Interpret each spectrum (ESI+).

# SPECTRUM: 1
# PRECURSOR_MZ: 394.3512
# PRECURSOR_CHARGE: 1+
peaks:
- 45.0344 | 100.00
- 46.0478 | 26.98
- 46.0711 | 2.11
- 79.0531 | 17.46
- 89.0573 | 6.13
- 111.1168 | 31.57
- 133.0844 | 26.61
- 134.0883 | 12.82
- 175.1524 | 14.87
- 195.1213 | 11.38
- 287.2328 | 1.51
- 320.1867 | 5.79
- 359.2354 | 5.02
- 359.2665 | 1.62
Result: C21H48NO5+; most likely C21H44O5 as [M+NH4]+. No structure assigned. Class: Organooxygen compounds. This scan alone may not settle the call. It comes off at 114.2 min.
Peaks:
111.1168: C8H15+
79.0531: C6H7+
45.0344: C2H5O+
Candidates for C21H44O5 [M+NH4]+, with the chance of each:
2-[2-[2-(2-tridecoxyethoxy)ethoxy]ethoxy]ethanol, CCCCCCCCCCCCCOCCOCCOCCOCCO (13%)
CCCCCCCCCCCC(C)OCCOCCOCCOCCO (in silico) (3%)
none of these (84%)

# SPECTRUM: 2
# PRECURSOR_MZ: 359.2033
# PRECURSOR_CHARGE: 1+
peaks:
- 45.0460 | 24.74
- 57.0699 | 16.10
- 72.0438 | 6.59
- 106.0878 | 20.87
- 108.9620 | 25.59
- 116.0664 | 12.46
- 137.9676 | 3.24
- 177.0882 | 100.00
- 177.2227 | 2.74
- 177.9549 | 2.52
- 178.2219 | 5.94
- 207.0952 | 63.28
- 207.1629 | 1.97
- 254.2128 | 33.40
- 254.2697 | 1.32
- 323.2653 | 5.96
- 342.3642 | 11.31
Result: By mass alone: 72.0438 C3H6NO+, 57.0699 C4H9+. It comes off at 114.4 min.

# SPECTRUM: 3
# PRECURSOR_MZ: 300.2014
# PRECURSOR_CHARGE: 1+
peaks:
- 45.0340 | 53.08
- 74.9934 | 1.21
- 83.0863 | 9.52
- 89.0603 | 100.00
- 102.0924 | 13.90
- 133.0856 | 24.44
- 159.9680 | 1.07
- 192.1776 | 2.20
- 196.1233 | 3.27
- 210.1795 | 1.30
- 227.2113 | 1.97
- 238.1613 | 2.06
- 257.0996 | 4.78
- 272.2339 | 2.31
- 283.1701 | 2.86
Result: [M+NH4]+ of C12H26O7, probably Hexaethylene glycol, OCCOCCOCCOCCOCCOCCO. It comes off at 114.5 min.
Peaks:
133.0856: C6H13O3+
89.0603: C4H9O2+
83.0863: C6H11+
45.0340: C2H5O+
Candidates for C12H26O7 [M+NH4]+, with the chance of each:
Hexaethylene glycol, OCCOCCOCCOCCOCCOCCO (89%)
none of these (11%)

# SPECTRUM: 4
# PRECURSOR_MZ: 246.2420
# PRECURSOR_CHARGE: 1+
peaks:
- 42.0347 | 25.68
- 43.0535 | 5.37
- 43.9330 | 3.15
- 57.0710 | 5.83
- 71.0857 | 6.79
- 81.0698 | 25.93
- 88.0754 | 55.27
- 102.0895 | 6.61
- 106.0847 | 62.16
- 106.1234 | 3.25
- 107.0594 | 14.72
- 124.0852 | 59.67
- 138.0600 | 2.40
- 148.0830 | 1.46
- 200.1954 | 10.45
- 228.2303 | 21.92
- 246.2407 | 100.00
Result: By mass alone: 88.0754 C4H10NO+, 71.0857 C5H11+, 43.0535 C3H7+, 42.0347 C2H4N+. It comes off at 114.5 min.

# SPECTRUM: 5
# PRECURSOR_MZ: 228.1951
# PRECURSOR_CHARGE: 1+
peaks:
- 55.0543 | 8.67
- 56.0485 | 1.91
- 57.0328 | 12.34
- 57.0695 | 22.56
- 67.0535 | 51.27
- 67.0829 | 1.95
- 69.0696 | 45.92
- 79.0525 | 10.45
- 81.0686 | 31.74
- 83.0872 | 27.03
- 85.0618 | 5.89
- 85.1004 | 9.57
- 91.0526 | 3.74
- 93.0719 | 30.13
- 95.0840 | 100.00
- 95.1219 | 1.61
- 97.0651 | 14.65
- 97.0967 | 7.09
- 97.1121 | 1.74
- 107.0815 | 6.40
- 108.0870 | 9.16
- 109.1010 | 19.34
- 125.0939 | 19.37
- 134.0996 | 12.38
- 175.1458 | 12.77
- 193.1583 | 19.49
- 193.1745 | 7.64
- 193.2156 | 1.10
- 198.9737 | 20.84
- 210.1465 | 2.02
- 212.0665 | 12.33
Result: Ion formula C13H26NO2+; adduct and structure open. This scan alone may not settle the call. Much of the strong signal is not assigned to this ion. It comes off at 114.5 min.

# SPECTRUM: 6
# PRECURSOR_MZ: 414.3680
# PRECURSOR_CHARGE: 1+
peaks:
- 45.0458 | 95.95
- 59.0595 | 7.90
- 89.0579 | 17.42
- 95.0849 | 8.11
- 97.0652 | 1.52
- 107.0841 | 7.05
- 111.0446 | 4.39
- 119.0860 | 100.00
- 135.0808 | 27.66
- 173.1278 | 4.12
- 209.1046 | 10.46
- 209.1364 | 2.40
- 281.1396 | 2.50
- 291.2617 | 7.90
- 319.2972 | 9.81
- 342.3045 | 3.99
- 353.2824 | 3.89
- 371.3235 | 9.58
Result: By mass alone: 135.0808 C9H11O+, 119.0860 C9H11+, 95.0849 C7H11+, 59.0595 C2H7N2+. It comes off at 114.6 min.

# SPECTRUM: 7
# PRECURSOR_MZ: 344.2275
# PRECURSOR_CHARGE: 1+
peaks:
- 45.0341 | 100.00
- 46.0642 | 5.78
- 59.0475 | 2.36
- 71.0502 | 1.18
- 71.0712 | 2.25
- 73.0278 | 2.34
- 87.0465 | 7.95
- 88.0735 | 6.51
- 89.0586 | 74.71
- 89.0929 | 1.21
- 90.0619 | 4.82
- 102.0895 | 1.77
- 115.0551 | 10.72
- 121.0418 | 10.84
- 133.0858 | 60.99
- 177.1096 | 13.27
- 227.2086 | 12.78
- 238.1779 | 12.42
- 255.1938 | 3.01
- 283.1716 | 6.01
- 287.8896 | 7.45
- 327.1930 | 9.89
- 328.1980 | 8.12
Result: [M+NH4]+ of C14H30O8; probably heptaethylene glycol, OCCOCCOCCOCCOCCOCCOCCO or a near isomer. Class: Organooxygen compounds. It comes off at 114.7 min.
Peaks:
328.1980: C13H30NO8+
133.0858: C6H13O3+
115.0551: C9H7+
89.0586: C4H9O2+
45.0341: C2H5O+
Candidates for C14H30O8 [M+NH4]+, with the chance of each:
heptaethylene glycol, OCCOCCOCCOCCOCCOCCOCCO (43%)
none of these (57%)

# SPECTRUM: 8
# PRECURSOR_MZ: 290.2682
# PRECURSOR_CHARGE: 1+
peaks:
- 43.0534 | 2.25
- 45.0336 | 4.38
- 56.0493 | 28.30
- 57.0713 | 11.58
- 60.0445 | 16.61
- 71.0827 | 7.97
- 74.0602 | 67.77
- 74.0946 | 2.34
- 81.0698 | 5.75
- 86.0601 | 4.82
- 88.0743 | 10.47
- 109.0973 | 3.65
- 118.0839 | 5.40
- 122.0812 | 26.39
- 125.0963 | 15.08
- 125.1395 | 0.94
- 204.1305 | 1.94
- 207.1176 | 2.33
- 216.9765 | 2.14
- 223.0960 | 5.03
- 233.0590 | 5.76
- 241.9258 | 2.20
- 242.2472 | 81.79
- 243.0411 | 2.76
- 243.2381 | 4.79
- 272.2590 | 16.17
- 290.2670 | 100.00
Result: [M+H]+ of C16H35NO3; a weak lead is N,N-bis(2-hydroxyethyl)dodecan-1-amine oxide, CCCCCCCCCCCC[N+]([O-])(CCO)CCO or something close to it. Class: Organonitrogen compounds. It comes off at 114.7 min.
Peaks:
290.2670: C16H36NO3+ (precursor)
272.2590: C16H34NO2+
242.2472: C15H32NO+
125.0963: C8H13O+
122.0812: C4H12NO3+
86.0601: C4H8NO+
81.0698: C6H9+
74.0602: C3H8NO+
60.0445: C2H6NO+
56.0493: C3H6N+
45.0336: C2H5O+
Candidates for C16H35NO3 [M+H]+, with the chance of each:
N,N-bis(2-hydroxyethyl)dodecan-1-amine oxide, CCCCCCCCCCCC[N+]([O-])(CCO)CCO (29%)
none of these (71%)

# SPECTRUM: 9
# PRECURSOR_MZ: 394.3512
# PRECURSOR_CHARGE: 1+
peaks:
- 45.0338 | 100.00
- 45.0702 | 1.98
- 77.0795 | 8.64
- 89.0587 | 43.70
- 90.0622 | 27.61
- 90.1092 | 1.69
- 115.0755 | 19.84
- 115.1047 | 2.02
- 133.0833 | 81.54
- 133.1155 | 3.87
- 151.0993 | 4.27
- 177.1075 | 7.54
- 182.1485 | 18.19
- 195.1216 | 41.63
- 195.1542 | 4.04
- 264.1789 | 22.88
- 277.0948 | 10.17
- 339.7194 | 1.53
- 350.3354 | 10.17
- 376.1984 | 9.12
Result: Best ion formula, uncertain: C21H48NO5+. This scan alone may not settle the call. It comes off at 114.8 min.
Peaks:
195.1216: C8H19O5+
115.0755: C6H11O2+
45.0338: C2H5O+
Candidates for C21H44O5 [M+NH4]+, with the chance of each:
2-[2-[2-(2-tridecoxyethoxy)ethoxy]ethoxy]ethanol, CCCCCCCCCCCCCOCCOCCOCCOCCO (27%)
none of these (73%)

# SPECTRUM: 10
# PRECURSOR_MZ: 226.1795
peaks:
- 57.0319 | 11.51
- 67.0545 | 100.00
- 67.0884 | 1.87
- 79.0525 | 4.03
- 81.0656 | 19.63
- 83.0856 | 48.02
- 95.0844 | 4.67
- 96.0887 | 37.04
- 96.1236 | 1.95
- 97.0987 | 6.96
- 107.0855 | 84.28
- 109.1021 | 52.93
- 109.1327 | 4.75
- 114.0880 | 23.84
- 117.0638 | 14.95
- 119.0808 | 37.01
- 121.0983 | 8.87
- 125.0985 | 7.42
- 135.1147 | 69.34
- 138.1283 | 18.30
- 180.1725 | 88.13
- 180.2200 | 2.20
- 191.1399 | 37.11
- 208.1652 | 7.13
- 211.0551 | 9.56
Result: C13H24NO2+; most likely C13H23NO2 as [M+H]+. No structure assigned. It comes off at 114.8 min.

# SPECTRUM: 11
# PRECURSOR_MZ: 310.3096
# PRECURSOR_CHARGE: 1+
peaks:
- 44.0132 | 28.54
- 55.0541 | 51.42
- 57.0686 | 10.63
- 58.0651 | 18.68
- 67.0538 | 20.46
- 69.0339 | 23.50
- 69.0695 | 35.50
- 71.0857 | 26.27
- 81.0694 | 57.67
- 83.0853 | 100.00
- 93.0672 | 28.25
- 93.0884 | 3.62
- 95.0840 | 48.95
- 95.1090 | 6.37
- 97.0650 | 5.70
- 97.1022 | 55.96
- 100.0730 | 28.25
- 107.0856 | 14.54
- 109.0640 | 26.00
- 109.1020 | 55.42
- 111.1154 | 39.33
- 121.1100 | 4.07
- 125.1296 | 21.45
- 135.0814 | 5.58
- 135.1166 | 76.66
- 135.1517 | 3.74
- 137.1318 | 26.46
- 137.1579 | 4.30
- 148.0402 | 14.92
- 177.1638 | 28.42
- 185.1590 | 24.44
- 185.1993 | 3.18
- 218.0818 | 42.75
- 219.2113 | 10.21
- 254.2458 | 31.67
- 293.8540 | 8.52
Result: Best ion formula, uncertain: C20H40NO+. It comes off at 114.8 min.
Peaks:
137.1318: C10H17+
135.1166: C10H15+
109.1020: C8H13+
109.0640: C7H9O+
107.0856: C8H11+
97.0650: C6H9O+
83.0853: C6H11+
81.0694: C6H9+
71.0857: C5H11+
69.0695: C5H9+
69.0339: C4H5O+
67.0538: C5H7+
58.0651: C3H8N+
55.0541: C4H7+
44.0132: CH2NO+

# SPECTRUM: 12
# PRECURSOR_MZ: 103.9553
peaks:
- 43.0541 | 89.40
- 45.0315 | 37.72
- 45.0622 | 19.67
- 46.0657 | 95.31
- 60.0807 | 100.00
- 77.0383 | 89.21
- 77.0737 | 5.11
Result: Unknown. It comes off at 114.9 min.

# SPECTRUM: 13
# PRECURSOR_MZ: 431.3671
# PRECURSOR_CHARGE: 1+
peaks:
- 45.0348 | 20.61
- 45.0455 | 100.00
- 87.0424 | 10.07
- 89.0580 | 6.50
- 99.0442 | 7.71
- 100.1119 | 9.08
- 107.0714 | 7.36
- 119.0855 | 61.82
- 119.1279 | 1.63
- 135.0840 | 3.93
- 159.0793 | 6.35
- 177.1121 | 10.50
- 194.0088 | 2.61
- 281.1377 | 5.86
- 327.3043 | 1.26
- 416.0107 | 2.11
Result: By mass alone: 119.0855 C9H11+, 100.1119 C6H14N+, 99.0442 C5H7O2+. It comes off at 114.9 min.

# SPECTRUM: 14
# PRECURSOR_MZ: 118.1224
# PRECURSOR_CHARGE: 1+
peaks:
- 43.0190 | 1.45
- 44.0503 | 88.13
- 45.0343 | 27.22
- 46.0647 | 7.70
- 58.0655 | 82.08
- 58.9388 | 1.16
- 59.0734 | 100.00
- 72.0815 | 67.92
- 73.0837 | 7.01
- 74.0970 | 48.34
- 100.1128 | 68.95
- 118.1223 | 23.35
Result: [M+H]+ of C6H15NO, probably N,N-Diethylethanolamine, CCN(CC)CCO. Class: Organonitrogen compounds. It comes off at 115.0 min.
Peaks:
118.1223: C6H16NO+ (precursor)
100.1128: C6H14N+
74.0970: C4H12N+
72.0815: C4H10N+
58.0655: C3H8N+
46.0647: C2H8N+
45.0343: C2H5O+
44.0503: C2H6N+
Candidates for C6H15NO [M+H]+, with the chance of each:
N,N-Diethylethanolamine, CCN(CC)CCO (80%)
none of these (20%)

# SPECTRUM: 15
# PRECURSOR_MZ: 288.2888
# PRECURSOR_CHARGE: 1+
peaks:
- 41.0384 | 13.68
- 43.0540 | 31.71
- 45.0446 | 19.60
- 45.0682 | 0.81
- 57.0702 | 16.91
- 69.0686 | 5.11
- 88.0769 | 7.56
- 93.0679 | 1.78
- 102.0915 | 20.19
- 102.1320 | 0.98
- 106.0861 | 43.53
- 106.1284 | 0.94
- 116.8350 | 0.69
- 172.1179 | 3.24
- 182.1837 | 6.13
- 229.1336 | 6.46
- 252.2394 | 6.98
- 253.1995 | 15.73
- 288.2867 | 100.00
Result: By mass alone: 106.0861 C4H12NO2+, 102.0915 C5H12NO+, 57.0702 C4H9+, 43.0540 C3H7+, 41.0384 C3H5+. Tentative formulas, best first: C17H38NO2+ 0.30. It comes off at 115.1 min.

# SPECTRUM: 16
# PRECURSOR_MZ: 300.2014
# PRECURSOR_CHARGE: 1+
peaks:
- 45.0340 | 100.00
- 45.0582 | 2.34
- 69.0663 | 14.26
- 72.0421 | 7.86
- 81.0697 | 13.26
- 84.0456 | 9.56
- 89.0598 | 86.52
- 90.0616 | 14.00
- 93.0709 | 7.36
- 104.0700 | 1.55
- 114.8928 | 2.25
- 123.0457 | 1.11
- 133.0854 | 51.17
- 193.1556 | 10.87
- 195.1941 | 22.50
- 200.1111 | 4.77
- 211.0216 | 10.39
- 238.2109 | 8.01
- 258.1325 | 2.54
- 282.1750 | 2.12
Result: [M+NH4]+ of C12H26O7, probably Hexaethylene glycol, OCCOCCOCCOCCOCCOCCO. It comes off at 115.1 min.
Peaks:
133.0854: C6H13O3+
89.0598: C4H9O2+
81.0697: C6H9+
45.0340: C2H5O+
Candidates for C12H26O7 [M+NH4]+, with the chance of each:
Hexaethylene glycol, OCCOCCOCCOCCOCCOCCO (87%)
none of these (13%)

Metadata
Species: Homo sapiens
Acquired on: 6545 Q-TOF LC/MS
Dose: 20 uL injection
Study: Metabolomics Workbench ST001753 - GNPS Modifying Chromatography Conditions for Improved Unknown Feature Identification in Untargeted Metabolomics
